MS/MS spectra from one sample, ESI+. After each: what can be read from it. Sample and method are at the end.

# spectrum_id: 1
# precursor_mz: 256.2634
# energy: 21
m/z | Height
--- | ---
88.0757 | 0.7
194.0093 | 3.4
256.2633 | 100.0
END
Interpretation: Composition C16H34NO+; not identified further. May be an in-source fragment. Retention 27.5 min.

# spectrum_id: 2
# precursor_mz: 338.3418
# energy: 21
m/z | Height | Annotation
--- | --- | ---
57.0699 | 0.5 | C4H9+
69.0699 | 0.7 | C5H9+
83.0855 | 0.9 | C6H11+
95.0856 | 0.7 | C7H11+
97.1011 | 0.7 | C7H13+
111.1169 | 0.8 | C8H15+
114.0913 | 0.7 | C6H12NO+
256.2636 | 6.8 | C16H34NO+ (loss of C6H10)
303.3051 | 1.6 | C22H39+ (loss of H2O + NH3)
321.3152 | 2.8 | C22H41O+ (loss of NH3)
338.3417 | 100.0 | C22H44NO+ precursor
END
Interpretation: Likely formula C22H43NO ([M+H]+, ion C22H44NO+). Confidence 0.73. Retention 27.5 min.
Chance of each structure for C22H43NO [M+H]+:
  N-cyclohexylhexadecanamide, CCCCCCCCCCCCCCCC(=O)NC1CCCCC1: 11%
  not listed: 89%

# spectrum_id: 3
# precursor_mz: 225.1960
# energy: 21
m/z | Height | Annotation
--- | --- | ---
69.8840 | 0.6 | 
100.1120 | 6.1 | C6H14N+
102.1277 | 1.3 | C6H16N+
103.1355 | 0.8 | 
104.1425 | 0.6 | 
116.1364 | 0.7 | 
225.1962 | 100.0 | C13H25N2O+ precursor
END
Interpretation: [M+H]+ of C13H24N2O; best candidate, uncertain: Dicyclohexylurea, O=C(NC1CCCCC1)NC1CCCCC1. Confidence 0.52. Retention 27.5 min.
Chance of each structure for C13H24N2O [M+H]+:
  Dicyclohexylurea, O=C(NC1CCCCC1)NC1CCCCC1: 52%
  not listed: 48%

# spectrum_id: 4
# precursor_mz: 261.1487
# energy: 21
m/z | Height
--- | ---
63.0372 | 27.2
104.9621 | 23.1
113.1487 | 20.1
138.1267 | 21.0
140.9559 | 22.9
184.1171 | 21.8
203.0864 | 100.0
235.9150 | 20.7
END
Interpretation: Composition C16H21O3+; not identified further. This ion alone may not settle the call. Much of the strong signal is not assigned to this ion. Retention 27.5 min.

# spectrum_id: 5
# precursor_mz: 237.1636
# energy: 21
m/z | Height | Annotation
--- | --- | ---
54.0556 | 1.4 | 
57.0630 | 1.3 | 
130.0289 | 1.2 | 
131.0854 | 37.5 | C10H11+
203.0852 | 5.9 | 
222.1401 | 4.2 | C17H18+•
237.1636 | 100.0 | C18H21+ precursor
END
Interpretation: Ion formula probably C18H21+. Confidence 0.78. Retention 27.5 min.

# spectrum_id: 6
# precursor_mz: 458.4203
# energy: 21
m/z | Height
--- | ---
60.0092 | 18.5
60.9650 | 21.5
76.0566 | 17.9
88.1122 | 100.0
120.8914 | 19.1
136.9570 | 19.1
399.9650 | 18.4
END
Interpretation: Ion formula probably C27H56NO4+. This scan alone may not settle the call. Retention 27.5 min.

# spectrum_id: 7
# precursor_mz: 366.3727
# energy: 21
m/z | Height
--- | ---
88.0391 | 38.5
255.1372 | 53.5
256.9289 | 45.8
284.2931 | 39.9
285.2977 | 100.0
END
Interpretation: Composition C24H48NO+; not identified further. This scan alone may not settle the call. Much of the strong signal is not assigned to this ion. Retention 27.6 min.

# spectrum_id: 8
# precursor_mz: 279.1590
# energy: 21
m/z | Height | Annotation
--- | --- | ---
57.0699 | 5.9 | C4H9+
71.0855 | 8.6 | C5H11+
149.0232 | 100.0 | C8H5O3+
167.0338 | 39.0 | C8H7O4+
279.1587 | 6.3 | C16H23O4+ precursor
END
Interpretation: [M+H]+ of C16H22O4; best candidate, uncertain: MEHP, CCCCC(CC)COC(=O)c1ccccc1C(=O)O. Class: Benzene and substituted derivatives. Confidence 0.67. Retention 27.6 min.
Chance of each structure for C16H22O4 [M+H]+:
  MEHP, CCCCC(CC)COC(=O)c1ccccc1C(=O)O: 67%
  Octyl hydrogen phthalate, CCCCCCCCOC(=O)c1ccccc1C(=O)O: 4%
  not listed: 29%

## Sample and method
Source: Homo sapiens; human cytomegalovirus
Instrument: Thermo Orbitrap Exploris 240
Strain: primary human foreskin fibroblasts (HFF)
Time: 72 hours post infection
Method: positive mode, reversed phase C18
Material: cultured primary fibroblast cells
Treatment: HCMV infection with vehicle (water)
This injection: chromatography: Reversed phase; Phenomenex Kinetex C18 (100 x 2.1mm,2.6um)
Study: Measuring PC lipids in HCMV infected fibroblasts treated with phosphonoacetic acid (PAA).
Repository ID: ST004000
